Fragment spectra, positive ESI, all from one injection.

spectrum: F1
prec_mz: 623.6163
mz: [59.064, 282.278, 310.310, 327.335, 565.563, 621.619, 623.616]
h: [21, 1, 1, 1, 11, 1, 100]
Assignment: Best ion formula, uncertain: C38H79N4O2+. Another ion of the same compound would help confirm this. It comes off at 7.6 min.

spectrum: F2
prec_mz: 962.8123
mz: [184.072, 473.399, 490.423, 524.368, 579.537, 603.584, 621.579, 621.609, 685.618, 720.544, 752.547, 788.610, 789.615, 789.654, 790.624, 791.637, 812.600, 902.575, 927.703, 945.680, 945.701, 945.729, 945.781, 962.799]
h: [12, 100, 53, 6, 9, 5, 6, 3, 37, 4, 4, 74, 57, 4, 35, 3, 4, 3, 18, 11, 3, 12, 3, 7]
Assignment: The ion is C62H108NO6+. Another ion of the same compound would help confirm this. It comes off at 7.2 min.

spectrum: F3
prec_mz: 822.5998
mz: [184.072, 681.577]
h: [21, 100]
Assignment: The ion is C47H85NO8P+. It comes off at 7.3 min.

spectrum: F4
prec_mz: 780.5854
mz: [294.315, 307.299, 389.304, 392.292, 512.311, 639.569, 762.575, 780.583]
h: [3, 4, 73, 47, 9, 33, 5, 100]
annotation: [null, "C21H39O+", "C25H41O3+", null, "C27H47NO6P+", "C43H75O3+", "C45H81NO6P+ loss of H2O", "precursor"]
Assignment: A weak lead: PE O-40:5, C45H82NO7P, [M+H]+. (p = 0.52). It comes off at 7.6 min.

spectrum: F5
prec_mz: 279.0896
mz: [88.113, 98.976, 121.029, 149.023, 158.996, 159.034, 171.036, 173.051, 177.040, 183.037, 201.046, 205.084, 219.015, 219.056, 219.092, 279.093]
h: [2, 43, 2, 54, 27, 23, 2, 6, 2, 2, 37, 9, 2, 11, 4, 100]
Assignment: The ion is C18H16OP+. Some main peaks are unassigned, so the spectrum may be mixed. It comes off at 7.4 min.

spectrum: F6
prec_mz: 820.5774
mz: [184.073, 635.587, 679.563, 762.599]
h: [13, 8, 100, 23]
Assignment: Best ion formula, uncertain: C47H83NO8P+. It comes off at 7.2 min.

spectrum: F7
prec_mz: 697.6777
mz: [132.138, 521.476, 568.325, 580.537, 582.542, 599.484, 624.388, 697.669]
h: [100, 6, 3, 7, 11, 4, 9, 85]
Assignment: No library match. Formula candidates: C43H89N2O4+ (55% of fragment height). By mass alone: 132.138 C7H18NO+. It comes off at 7.4 min.

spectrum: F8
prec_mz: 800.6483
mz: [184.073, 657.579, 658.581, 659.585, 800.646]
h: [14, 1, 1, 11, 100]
annotation: ["C5H15NO4P+", "C43H77O4+", null, null, "precursor"]
Assignment: Likely the lipid PC O-38:2 (C46H90NO7P, [M+H]+). (p = 0.82). It comes off at 7.6 min.

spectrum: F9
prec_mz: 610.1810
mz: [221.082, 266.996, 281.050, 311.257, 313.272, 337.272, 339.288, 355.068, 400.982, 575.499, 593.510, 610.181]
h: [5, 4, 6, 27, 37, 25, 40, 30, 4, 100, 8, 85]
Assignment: Reads as siloxane background ion. (p = 0.95). It comes off at 7.5 min.

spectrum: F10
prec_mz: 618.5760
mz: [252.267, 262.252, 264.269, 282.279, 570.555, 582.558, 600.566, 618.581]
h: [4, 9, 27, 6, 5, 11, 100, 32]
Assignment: The ion is C40H76NO3+. It comes off at 7.6 min.

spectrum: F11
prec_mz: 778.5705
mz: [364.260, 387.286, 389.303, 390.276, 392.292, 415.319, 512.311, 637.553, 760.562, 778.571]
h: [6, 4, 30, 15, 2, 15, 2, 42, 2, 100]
annotation: [null, "C25H39O3+", "C25H41O3+", null, null, "C27H43O3+", "C27H47NO6P+", null, "C45H79NO6P+ loss of H2O", "precursor"]
Assignment: The ion is C45H81NO7P+. Likely class: Glycerophospholipids. (p = 0.99). It comes off at 7.2 min.

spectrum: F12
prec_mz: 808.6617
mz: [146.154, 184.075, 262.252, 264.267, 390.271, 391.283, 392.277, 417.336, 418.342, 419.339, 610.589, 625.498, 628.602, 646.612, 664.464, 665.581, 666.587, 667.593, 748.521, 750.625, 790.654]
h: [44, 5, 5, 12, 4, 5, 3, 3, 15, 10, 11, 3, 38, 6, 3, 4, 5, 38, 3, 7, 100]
annotation: ["C8H20NO+", "C12H10NO+", "C18H32N+", "C18H34N+", null, "C24H39O4+", null, null, "C27H46O3+•", null, "C42H76NO+", null, "C42H78NO2+", "C42H80NO3+", null, null, null, null, null, "C45H84NO7+ loss of C3H6O", "C48H88NO7+ loss of H2O"]
Assignment: Ion C48H90NO8+, likely [M+H]+ of C48H89NO8; structure open. (p = 0.82). It comes off at 7.5 min.

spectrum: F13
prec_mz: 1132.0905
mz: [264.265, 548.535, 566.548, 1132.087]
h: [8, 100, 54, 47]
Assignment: Best ion formula, uncertain: C72H143N2O6+. Some main peaks are unassigned, so the spectrum may be mixed. It comes off at 7.4 min.

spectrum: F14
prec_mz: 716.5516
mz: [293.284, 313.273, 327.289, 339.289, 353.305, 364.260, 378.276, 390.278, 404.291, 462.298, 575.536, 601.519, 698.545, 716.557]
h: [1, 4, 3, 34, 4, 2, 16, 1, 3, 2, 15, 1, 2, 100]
annotation: ["C20H37O+", "C19H37O3+", "C20H39O3+", "C21H39O3+", "C22H41O3+", null, null, null, "C21H43NO4P+", "C23H45NO6P+", "C38H71O3+", null, "C40H77NO6P+ loss of H2O", "precursor"]
Assignment: Best ion formula, uncertain: C40H79NO7P+. (p = 0.54). It comes off at 7.3 min.

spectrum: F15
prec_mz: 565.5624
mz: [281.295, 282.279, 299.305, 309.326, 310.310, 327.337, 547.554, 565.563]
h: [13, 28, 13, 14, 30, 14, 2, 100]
annotation: ["C18H37N2+", "C18H36NO+", "C18H39N2O+", "C20H41N2+", "C20H40NO+", "C20H43N2O+", "C36H71N2O+ loss of H2O", "precursor"]
Assignment: [M+H]+ of C36H72N2O2; probably N-[2-(hexadecanoylamino)ethyl]octadecanamide, CCCCCCCCCCCCCCCCCC(=O)NCCNC(=O)CCCCCCCCCCCCCCC or a near isomer. Likely class: Fatty Acyls. (p = 0.73). It comes off at 7.6 min.
Candidates for C36H72N2O2 [M+H]+, with the chance of each: N-[2-(hexadecanoylamino)ethyl]octadecanamide, CCCCCCCCCCCCCCCCCC(=O)NCCNC(=O)CCCCCCCCCCCCCCC: 0.73; none of these: 0.27

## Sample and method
Species: Homo sapiens
Study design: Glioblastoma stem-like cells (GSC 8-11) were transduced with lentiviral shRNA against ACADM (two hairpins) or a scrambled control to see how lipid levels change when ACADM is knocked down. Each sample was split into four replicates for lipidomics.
Sample: strain: GSC 8-11; material: cultured cells; genotype: ACADM knockdown (shACADM6)
Data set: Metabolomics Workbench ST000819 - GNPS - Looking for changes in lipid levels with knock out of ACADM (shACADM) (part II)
